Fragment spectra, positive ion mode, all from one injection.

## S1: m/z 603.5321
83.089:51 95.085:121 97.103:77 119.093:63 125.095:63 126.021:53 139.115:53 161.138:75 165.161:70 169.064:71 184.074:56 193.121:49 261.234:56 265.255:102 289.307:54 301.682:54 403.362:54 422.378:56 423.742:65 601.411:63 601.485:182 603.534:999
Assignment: By mass alone: 95.085 C7H11+. No confident formula. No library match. RT = 10.0 min

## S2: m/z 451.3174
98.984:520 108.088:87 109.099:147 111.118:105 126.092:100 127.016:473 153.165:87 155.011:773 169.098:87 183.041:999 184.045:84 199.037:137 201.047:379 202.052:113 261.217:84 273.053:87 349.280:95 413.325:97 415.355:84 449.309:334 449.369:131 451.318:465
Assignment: C23H48O6P+; most likely C23H47O6P as [M+H]+. No structure assigned. RT = 10.0 min.
Ranked candidates for C23H47O6P [M+H]+: CCCCCCCCC=CCCCCCCCCOCC(O)COP(=O)(O)OCC (in silico) 15% | something else 85%
Peaks: 98.984 H4O4P+ | 127.016 C2H8O4P+ | 155.011 C3H8O5P+ | 169.098 C6H18O3P+ | 183.041 C5H12O5P+ | 199.037 C5H12O6P+ | 451.318 C23H48O6P+ precursor

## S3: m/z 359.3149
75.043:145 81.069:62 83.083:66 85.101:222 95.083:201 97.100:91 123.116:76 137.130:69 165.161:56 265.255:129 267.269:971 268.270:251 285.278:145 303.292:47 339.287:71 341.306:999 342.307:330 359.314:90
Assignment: A weak lead: MG 18:0, C21H42O4, [M+H]+. This scan alone may not settle the call. RT = 10.5 min.
Peaks: 81.069 C6H9+ | 85.101 C6H13+ | 123.116 C9H15+ | 267.269 C18H35O+ loss of C3H8O3 | 285.278 C18H37O2+ loss of C3H6O2 | 341.306 C21H41O3+ loss of H2O | 359.314 C21H43O4+ precursor

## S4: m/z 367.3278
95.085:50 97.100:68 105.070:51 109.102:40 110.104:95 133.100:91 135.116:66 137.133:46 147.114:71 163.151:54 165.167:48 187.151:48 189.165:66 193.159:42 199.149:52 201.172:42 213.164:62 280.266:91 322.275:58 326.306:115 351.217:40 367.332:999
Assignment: By mass alone: 135.116 C10H15+, 105.070 C8H9+, 95.085 C7H11+. No confident formula. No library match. RT = 10.7 min

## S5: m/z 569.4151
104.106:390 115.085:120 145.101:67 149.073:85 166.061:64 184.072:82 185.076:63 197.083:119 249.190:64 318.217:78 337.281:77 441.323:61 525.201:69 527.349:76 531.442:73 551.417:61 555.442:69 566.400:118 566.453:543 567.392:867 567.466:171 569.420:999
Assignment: By mass alone: 145.101 C11H13+. No confident formula. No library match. RT = 11.0 min

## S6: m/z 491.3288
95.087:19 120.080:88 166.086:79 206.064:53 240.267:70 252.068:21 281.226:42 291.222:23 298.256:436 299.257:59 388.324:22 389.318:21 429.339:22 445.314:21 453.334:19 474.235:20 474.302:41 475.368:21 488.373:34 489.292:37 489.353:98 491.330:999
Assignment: By mass alone: 120.080 C8H10N+. Often a marker: 120.080 (phenylalanine immonium); isomers are possible. Tentative formulas, best first: C28H47N2O3S+, score 0.21. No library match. RT = 11.1 min

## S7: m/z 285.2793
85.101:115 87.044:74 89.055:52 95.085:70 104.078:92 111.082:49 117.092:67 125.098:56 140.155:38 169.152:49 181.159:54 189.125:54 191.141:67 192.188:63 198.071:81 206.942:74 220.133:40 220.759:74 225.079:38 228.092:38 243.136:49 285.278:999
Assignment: Tentative composition C18H37O2+. This scan alone may not settle the call. RT = 11.2 min

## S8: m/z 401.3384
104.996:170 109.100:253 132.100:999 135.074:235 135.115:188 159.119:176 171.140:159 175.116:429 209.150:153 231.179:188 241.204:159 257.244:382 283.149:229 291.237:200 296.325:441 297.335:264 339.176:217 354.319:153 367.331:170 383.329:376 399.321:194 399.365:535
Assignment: By mass alone: 109.100 C8H13+. No confident formula. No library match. RT = 11.3 min

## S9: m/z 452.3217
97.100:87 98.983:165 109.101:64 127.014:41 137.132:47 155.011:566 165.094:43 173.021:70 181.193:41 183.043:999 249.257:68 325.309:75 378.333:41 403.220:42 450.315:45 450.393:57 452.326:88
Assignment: By mass alone: 109.101 C8H13+, 97.100 C7H13+. No confident formula. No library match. RT = 11.3 min

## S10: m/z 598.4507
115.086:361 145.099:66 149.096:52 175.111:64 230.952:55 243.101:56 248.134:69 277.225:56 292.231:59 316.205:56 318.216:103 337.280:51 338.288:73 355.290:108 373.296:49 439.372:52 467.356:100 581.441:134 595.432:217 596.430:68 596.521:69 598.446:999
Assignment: By mass alone: 149.096 C10H13O+, 115.086 C5H11N2O+. No confident formula. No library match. RT = 11.5 min

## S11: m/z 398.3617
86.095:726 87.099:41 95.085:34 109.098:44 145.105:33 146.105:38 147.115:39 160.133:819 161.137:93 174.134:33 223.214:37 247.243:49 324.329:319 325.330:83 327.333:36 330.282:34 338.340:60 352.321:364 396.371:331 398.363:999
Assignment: Ion formula C24H48NO3+; adduct and structure open. This scan alone may not settle the call. RT = 11.6 min

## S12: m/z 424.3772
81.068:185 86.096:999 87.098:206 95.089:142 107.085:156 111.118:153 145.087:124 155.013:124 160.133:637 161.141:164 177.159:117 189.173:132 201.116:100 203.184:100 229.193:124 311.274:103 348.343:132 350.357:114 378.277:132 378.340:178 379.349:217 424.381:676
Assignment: By mass alone: 160.133 C8H18NO2+, 86.096 C5H12N+. Often a marker: 86.096 (leucine or isoleucine immonium); isomers are possible. Tentative formulas, best first: C26H50NO3+, score 0.29. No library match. RT = 11.7 min

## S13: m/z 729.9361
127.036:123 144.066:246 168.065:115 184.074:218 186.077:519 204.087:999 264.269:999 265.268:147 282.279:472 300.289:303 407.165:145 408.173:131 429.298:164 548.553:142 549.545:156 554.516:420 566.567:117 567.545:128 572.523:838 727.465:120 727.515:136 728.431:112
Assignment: By mass alone: 168.065 C8H10NO3+, 144.066 C6H10NO3+. No confident formula. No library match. RT = 11.7 min

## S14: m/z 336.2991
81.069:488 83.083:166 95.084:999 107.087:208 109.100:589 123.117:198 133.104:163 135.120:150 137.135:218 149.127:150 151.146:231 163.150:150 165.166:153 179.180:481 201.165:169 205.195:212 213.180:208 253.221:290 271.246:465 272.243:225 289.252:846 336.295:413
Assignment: By mass alone: 123.117 C9H15+, 81.069 C6H9+. No confident formula. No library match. RT = 11.9 min

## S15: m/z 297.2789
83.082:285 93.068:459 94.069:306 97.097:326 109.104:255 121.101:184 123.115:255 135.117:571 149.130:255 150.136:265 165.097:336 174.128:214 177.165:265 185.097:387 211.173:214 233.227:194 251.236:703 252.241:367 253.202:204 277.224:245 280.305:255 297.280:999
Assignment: Losses from the precursor: C2H6O to 251.236. No confident formula. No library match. RT = 11.9 min

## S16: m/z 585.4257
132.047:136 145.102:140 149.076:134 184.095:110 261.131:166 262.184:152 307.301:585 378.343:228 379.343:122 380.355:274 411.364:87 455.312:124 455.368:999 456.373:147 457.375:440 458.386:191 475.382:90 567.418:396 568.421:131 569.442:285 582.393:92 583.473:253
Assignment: Tentative composition C35H57N2O5+. RT = 12.0 min

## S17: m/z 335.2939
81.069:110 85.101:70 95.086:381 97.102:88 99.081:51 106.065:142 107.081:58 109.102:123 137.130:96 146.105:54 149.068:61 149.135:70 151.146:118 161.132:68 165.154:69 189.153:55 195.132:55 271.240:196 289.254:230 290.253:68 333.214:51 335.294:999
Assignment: Ion formula C22H39O2+; adduct and structure open. RT = 12.0 min

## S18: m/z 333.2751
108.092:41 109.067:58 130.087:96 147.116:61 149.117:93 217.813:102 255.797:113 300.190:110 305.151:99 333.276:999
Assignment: Tentative composition C20H38NaO2+. This ion alone may not settle the call. RT = 12.2 min

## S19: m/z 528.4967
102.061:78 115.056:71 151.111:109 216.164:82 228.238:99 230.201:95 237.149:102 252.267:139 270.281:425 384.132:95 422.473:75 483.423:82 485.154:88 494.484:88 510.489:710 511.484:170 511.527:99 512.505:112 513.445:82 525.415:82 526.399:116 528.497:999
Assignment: A weak lead: Cer 32:0;O3, C32H65NO4, [M+H]+. RT = 12.4 min

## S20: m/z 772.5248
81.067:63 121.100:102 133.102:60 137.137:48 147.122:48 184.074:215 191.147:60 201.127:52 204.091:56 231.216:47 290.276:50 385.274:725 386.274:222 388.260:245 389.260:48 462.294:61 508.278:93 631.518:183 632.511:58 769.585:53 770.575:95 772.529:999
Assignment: Tentative composition C45H75NO7P+. Likely class: Glycerophospholipids. RT = 12.5 min.
Peaks: 121.100 C9H13+ | 184.074 C5H15NO4P+ | 201.127 C14H17O+ | 385.274 C25H37O3+ | 388.260 C20H39NO4P+ | 772.529 C45H75NO7P+ precursor

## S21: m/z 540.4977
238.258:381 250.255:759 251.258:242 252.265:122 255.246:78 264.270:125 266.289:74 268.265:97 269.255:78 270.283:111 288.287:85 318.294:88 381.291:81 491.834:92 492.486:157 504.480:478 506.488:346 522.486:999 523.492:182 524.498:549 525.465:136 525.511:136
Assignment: Ion formula C33H66NO4+; adduct and structure open. RT = 12.9 min

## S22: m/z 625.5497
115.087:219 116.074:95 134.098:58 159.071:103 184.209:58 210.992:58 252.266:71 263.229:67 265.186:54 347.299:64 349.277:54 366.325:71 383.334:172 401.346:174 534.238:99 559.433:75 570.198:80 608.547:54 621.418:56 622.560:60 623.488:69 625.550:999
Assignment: Tentative composition C37H73N2O5+. RT = 13.7 min

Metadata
Organism or sample type: Mus musculus
Mass spectrometer: maXis
Preparation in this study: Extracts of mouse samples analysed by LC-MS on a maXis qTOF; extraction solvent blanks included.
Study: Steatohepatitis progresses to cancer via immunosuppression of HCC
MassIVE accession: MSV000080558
